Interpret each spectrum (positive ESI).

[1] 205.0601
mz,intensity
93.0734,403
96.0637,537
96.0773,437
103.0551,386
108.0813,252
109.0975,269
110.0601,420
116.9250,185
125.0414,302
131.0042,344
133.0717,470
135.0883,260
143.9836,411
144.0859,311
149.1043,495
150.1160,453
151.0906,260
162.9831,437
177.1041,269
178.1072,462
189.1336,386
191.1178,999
Best ion formula, uncertain: C6H15NaO4P+. This ion alone may not settle the call. Some main peaks are unassigned, so the spectrum may be mixed. Retention time: 219 s.

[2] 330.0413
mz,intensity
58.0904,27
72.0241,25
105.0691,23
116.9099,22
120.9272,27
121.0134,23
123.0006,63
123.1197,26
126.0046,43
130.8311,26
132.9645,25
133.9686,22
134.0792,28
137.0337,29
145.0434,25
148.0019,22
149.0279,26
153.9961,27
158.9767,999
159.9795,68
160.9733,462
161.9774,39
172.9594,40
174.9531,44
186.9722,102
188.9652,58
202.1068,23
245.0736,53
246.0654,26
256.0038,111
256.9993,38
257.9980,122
Tentatively OCC1COC(Cn2cncn2)(c2ccc(Cl)cc2Cl)O1 (C13H13Cl2N3O3, [M+H]+). Retention time: 249 s.
Peak assignments: 256.0038 C10H8Cl2N3O+ (C3H6O2 lost); 186.9722 C8H5Cl2O+; 160.9733 C4H2ClN2O3+; 158.9767 C7H5Cl2+; 123.0006 C7H4Cl+
Candidates for C13H13Cl2N3O3 [M+H]+, with the chance of each: OCC1COC(Cn2cncn2)(c2ccc(Cl)cc2Cl)O1 0.67; CCOC(=O)C(O)(Cn1cncn1)c1ccc(Cl)cc1Cl (in silico) 0.03; something else 0.30

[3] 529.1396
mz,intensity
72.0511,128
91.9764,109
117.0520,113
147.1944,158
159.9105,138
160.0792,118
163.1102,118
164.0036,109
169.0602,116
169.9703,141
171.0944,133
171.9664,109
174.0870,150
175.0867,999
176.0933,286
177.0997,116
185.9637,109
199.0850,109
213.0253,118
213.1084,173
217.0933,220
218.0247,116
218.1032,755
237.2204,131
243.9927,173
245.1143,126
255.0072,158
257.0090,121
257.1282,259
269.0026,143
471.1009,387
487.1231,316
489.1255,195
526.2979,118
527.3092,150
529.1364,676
[M+H]+ of C26H26Cl2N4O4, probably CC(=O)N1C=CN(c2ccc(OCC3COC(Cn4ccnc4)(c4ccc(Cl)cc4Cl)O3)cc2)CC1. Retention time: 269 s.
Peak assignments: 529.1364 precursor; 487.1231 C24H25Cl2N4O3+ (C2H2O lost); 471.1009 C23H21Cl2N4O3+ (C3H6O lost); 218.1032 C9H17ClN3O+; 217.0933 C7H13N4O4+; 213.1084 C6H18ClN4O2+; 174.0870 C6H12N3O3+; 171.0944 C10H16Cl+; 164.0036 C6H8Cl2N+; 163.1102 C11H15O+
Candidates for C26H26Cl2N4O4 [M+H]+, with the chance of each: CC(=O)N1C=CN(c2ccc(OCC3COC(Cn4ccnc4)(c4ccc(Cl)cc4Cl)O3)cc2)CC1 0.73; something else 0.27

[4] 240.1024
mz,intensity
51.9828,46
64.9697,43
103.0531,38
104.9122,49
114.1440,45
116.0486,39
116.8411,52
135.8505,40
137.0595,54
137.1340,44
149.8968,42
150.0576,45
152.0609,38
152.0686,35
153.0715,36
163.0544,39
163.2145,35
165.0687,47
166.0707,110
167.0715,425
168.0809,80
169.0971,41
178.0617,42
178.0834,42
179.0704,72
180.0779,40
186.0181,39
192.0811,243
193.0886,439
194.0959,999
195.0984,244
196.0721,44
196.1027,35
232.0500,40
C15H14NO2+; most likely C15H13NO2 as [M+H]+. No structure assigned. Retention time: 286 s.
Peak assignments: 194.0959 C14H12N+ (CH2O2 lost); 192.0811 C14H10N+ (CH4O2 lost); 168.0809 C12H10N+ (C3H4O2 lost); 165.0687 C13H9+ (C2H5NO2 lost); 137.0595 C8H9O2+

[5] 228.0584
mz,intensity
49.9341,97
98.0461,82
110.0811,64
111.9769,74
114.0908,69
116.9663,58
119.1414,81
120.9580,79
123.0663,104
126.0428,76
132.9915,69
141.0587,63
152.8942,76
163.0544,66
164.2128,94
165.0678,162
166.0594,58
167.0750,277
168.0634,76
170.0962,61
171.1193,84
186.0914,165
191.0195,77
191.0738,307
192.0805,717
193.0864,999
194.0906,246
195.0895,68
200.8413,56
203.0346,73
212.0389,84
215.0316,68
Best ion formula, uncertain: C14H11ClN+. Retention time: 308 s.
Peak assignments: 192.0805 C14H10N+ (HCl lost); 165.0678 C13H9+ (CH2ClN lost); 163.0544 C13H7+ (CH4ClN lost)

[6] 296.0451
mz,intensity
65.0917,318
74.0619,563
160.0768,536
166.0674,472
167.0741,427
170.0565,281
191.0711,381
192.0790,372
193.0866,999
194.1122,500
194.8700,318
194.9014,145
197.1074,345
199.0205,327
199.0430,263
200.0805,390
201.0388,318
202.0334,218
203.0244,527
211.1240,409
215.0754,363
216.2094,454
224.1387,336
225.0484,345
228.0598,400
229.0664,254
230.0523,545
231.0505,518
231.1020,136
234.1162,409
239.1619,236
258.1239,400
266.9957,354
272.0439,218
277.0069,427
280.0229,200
Tentatively Carprofen, CC(C(=O)O)c1ccc2c(c1)[nH]c1ccc(Cl)cc12 (C15H12ClNO2, [M+Na]+). Some main peaks are unassigned, so the spectrum may be mixed. Retention time: 309 s.

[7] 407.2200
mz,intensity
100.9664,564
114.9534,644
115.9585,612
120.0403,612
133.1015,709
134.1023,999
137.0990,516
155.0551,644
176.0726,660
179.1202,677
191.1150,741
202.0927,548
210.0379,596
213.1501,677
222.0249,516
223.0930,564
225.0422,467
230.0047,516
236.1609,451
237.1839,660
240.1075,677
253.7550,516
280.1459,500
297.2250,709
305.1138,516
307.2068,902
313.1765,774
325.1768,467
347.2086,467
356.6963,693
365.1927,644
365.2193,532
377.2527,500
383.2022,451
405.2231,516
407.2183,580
Best ion formula, uncertain: C24H32NaO4+. This ion alone may not settle the call. Some main peaks are unassigned, so the spectrum may be mixed. Retention time: 337 s.

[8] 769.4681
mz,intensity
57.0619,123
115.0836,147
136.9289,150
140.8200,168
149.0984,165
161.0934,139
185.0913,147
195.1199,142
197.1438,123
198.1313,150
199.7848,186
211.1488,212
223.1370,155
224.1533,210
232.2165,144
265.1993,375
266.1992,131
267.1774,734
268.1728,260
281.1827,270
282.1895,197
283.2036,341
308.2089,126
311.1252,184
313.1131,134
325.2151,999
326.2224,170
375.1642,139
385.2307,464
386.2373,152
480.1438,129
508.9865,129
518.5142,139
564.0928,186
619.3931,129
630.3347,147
Best ion formula, uncertain: C48H65O8+. This ion alone may not settle the call. Retention time: 337 s.
Peak assignments: 325.2151 C22H29O2+; 311.1252 C19H19O4+; 283.2036 C20H27O+; 267.1774 C12H27O6+; 265.1993 C13H29O5+; 211.1488 C16H19+; 195.1199 C8H19O5+

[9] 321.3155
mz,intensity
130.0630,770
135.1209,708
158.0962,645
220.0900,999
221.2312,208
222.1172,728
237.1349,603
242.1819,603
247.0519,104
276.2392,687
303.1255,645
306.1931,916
Best ion formula, uncertain: C22H41O+. This ion alone may not settle the call. Some main peaks are unassigned, so the spectrum may be mixed. Retention time: 494 s.

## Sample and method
Mass spectrometer: maXis
Preparation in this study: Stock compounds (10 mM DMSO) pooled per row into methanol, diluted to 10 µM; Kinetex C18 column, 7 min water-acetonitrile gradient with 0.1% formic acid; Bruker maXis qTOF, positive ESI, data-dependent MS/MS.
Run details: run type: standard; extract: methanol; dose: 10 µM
Data set: NIH Pharmacologically Active Library
Accession: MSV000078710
